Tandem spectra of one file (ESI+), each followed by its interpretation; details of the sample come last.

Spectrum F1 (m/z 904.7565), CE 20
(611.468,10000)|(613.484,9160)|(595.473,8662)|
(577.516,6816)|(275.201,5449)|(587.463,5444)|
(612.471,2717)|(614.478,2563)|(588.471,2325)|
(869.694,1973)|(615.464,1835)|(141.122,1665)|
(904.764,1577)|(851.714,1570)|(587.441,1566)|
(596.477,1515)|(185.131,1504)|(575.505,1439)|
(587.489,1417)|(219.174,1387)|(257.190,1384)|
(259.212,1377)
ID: Ion formula C55H102NO8+; adduct and structure open. This scan alone may not settle the call. It comes off at 6.3 min.

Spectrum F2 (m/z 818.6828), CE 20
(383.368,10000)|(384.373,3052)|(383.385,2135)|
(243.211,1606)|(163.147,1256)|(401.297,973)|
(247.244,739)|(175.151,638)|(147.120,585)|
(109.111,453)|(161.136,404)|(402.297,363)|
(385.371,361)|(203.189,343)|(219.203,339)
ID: Likely CCCCCCCCCCCCCCCC(=O)OCC1OC(OC2CCC3(C)C(=CCC4C3CCC3(C)C(C(C)CCC(C)C(C)C)CCC43)C2)C(O)C(O)C1O or a close isomer (C50H88O7, [M+NH4]+). It comes off at 6.3 min.
Structure candidates for C50H88O7 [M+NH4]+, most likely first: 0.46 CCCCCCCCCCCCCCCC(=O)OCC1OC(OC2CCC3(C)C(=CCC4C3CCC3(C)C(C(C)CCC(C)C(C)C)CCC43)C2)C(O)C(O)C1O; 0.04 CCCCCCCCCCCCCCCC(=O)OCC1OC(OC2CCC3C(=CCC4C3CCC3(C)C(C(C)CCC(CC)C(C)C)CCC43)C2)C(O)C(O)C1O (in silico); 0.04 CCCCCCCCCCCCCCCC(=O)OCC1OC(OC2CCC3(C)C(=CCC4C5CCC(C(C)CCC(CC)C(C)C)C5CCC43)C2)C(O)C(O)C1O (in silico); 0.46 something else

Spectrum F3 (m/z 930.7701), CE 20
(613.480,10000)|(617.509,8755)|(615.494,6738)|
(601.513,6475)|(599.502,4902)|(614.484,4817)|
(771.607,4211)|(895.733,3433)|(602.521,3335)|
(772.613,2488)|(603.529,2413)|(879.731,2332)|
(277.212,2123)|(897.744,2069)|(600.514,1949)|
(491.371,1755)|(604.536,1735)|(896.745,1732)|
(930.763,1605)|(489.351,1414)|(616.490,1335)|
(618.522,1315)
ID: Precursor loses H2O + NH3 to 895.733. Ion formula probably C57H104NO8+. It comes off at 6.3 min.

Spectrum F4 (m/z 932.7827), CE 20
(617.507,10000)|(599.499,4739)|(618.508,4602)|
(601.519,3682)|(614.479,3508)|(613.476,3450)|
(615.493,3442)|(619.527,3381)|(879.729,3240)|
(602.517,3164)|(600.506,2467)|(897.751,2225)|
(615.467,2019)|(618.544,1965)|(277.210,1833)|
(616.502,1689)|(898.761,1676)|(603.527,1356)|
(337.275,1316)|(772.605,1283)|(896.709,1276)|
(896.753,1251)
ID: Precursor loses H2O + NH3 to 897.751. Ion formula C57H106NO8+; adduct and structure open. Likely class: Glycerolipids. This scan alone may not settle the call. It comes off at 6.3 min.

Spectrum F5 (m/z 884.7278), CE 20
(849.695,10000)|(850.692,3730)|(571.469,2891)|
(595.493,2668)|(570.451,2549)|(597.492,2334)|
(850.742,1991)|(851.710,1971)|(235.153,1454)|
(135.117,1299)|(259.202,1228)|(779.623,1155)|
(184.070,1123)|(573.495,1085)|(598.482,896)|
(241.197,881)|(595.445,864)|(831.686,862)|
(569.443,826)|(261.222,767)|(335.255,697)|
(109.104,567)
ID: Precursor loses H2O + NH3 to 849.695. Ion formula probably C55H98NO7+. It comes off at 6.3 min.

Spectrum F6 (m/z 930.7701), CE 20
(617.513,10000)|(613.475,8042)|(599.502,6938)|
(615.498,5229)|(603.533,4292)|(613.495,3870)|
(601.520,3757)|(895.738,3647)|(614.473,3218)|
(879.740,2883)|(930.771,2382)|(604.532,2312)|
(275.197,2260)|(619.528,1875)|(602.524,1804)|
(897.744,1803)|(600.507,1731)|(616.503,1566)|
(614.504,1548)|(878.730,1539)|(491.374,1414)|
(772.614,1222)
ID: Precursor loses H2O + NH3 to 895.738. Ion formula C57H104NO8+; adduct and structure open. This scan alone may not settle the call. It comes off at 6.3 min.

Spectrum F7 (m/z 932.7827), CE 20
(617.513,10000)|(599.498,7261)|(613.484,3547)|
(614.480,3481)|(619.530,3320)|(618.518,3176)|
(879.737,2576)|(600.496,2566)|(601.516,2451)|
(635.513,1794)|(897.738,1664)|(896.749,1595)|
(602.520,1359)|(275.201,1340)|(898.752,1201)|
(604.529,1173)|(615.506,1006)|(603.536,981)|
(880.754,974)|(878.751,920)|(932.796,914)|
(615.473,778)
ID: C57H106NO8+; most likely C57H102O8 as [M+NH4]+. No structure assigned. This scan alone may not settle the call. It comes off at 6.3 min.

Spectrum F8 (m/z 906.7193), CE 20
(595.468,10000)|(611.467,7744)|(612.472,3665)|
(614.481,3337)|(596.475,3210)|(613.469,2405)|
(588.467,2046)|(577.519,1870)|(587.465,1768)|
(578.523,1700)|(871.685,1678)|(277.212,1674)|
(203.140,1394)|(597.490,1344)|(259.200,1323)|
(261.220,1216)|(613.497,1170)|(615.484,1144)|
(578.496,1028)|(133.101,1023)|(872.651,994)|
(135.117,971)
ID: Precursor loses H2O + NH3 to 871.685. Ion formula probably C57H96NO7+. It comes off at 6.3 min.

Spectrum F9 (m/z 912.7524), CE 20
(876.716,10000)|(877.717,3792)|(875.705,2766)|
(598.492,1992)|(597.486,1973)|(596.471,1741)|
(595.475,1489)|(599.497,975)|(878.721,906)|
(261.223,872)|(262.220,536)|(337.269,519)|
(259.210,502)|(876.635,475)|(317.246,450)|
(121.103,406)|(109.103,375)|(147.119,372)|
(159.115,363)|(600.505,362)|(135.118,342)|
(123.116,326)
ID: Ion formula C57H100NO7+; adduct and structure open. What was isolated is the M+2 isotope of that ion. It comes off at 6.3 min.

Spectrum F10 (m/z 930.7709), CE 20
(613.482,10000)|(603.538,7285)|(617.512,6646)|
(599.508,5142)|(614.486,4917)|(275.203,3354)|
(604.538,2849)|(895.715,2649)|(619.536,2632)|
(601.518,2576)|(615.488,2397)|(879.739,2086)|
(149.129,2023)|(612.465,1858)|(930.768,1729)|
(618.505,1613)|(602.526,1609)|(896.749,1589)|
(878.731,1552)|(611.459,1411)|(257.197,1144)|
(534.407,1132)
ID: Ion formula probably C57H104NO8+. It comes off at 6.3 min.

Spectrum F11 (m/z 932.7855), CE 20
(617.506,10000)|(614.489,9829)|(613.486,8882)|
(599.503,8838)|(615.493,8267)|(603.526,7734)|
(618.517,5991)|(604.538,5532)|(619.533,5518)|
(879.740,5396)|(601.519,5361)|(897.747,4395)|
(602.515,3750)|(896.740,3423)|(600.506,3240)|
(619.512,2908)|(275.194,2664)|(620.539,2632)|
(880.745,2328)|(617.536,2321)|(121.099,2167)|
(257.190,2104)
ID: Ion formula C57H106NO8+; adduct and structure open. This scan alone may not settle the call. It comes off at 6.3 min.

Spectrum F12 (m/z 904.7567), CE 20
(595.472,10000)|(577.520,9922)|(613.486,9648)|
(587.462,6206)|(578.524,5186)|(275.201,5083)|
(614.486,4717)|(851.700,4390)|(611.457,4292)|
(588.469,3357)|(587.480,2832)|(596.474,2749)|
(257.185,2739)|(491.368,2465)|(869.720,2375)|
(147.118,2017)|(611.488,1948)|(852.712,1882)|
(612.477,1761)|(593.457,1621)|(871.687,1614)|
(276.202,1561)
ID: Precursor loses H2O + NH3 to 869.720. Ion formula C55H102NO8+; adduct and structure open. This scan alone may not settle the call. It comes off at 6.3 min.

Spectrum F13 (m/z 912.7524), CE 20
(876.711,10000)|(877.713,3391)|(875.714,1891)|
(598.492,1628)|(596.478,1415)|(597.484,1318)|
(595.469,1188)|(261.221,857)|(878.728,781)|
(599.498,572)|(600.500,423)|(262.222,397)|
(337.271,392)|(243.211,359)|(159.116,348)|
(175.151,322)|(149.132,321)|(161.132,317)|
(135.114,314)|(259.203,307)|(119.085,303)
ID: Ion formula C57H100NO7+; adduct and structure open. What was isolated is the M+2 isotope of that ion. It comes off at 6.4 min.

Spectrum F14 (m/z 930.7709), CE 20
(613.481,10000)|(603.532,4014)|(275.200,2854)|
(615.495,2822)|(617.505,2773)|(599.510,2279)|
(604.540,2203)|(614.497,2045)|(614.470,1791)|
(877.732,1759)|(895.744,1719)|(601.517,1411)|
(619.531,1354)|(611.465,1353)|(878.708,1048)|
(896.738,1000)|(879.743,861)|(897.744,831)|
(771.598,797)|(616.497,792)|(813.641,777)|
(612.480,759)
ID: Main product ions: 613.481 C39H65O5+, 603.532 C39H71O4+, 275.200 C18H27O2+. Ion formula probably C57H104NO8+. It comes off at 6.4 min.

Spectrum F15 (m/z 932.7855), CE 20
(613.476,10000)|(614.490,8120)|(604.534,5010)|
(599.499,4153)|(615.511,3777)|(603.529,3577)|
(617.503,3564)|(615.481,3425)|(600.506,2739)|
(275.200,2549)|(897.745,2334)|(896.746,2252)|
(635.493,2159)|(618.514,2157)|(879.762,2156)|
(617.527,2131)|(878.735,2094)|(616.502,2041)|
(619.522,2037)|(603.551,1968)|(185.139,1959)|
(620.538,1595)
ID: Ion formula probably C57H104NO8+. What was isolated is the M+2 isotope of that ion. It comes off at 6.4 min.

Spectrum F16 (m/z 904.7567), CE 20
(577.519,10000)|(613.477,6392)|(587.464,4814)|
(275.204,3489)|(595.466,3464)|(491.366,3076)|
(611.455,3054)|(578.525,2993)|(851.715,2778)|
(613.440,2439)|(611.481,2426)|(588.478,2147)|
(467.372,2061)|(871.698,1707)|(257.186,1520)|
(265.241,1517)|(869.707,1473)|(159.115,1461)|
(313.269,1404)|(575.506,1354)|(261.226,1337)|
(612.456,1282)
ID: Ion formula C55H102NO8+; adduct and structure open. This scan alone may not settle the call. It comes off at 6.4 min.

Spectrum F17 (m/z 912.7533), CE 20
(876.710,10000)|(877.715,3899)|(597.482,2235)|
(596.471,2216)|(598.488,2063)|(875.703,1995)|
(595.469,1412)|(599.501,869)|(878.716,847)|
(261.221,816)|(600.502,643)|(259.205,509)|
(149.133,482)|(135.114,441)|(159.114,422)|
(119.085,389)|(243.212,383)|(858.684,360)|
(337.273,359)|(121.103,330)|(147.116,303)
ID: Ion formula C57H100NO7+; adduct and structure open. Likely class: Glycerolipids. What was isolated is the M+2 isotope of that ion. It comes off at 6.4 min.

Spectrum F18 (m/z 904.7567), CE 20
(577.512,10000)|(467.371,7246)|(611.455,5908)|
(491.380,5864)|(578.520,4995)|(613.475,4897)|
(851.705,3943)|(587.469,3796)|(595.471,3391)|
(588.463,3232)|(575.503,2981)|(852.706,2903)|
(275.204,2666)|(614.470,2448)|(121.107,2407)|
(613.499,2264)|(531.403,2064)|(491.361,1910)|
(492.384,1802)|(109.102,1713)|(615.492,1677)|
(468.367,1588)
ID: Ion formula C55H102NO8+; adduct and structure open. This scan alone may not settle the call. It comes off at 6.4 min.

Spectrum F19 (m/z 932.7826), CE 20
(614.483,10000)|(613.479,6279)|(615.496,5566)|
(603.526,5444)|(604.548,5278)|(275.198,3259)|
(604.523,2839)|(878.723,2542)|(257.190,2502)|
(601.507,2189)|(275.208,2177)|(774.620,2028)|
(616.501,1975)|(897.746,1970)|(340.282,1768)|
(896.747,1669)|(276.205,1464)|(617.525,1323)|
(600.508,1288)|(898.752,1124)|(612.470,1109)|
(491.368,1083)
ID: Precursor loses H2O + NH3 to 897.746. Ion formula probably C57H104NO8+. What was isolated is the M+2 isotope of that ion. It comes off at 6.4 min.

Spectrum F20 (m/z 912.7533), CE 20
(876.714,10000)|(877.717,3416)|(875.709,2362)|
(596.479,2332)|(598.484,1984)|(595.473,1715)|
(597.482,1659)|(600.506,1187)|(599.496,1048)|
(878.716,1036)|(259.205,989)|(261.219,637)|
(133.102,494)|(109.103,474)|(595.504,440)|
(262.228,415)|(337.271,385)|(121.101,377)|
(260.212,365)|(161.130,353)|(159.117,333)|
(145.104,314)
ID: Ion formula C57H100NO7+; adduct and structure open. Likely class: Glycerolipids. What was isolated is the M+2 isotope of that ion. It comes off at 6.4 min.

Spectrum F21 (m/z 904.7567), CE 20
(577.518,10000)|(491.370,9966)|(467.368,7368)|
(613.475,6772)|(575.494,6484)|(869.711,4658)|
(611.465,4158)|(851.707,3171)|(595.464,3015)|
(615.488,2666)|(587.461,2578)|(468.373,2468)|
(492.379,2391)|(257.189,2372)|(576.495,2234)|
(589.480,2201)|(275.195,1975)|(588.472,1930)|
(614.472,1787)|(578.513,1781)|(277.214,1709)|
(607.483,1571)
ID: Ion formula C55H102NO8+; adduct and structure open. Likely class: Glycerolipids. This scan alone may not settle the call. It comes off at 6.4 min.

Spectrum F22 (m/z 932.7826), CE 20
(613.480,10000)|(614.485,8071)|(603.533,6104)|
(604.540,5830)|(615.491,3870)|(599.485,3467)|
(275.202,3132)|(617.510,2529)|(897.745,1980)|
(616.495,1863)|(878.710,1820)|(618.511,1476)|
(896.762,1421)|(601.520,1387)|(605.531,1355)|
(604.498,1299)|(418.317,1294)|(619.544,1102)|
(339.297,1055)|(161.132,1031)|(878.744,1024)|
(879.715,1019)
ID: Precursor loses 2 H2O to 896.762. Ion formula probably C57H104NO8+. What was isolated is the M+2 isotope of that ion. It comes off at 6.4 min.

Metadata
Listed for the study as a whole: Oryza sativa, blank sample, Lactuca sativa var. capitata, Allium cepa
Instrument: Waters Xevo G2 Q-Tof
Sample metadata: cultivar: Misuzu; organism: Glycine max; bio material: MAFF:JP28856; biomaterial provider: NARO Genebank; tissue: seed
Title: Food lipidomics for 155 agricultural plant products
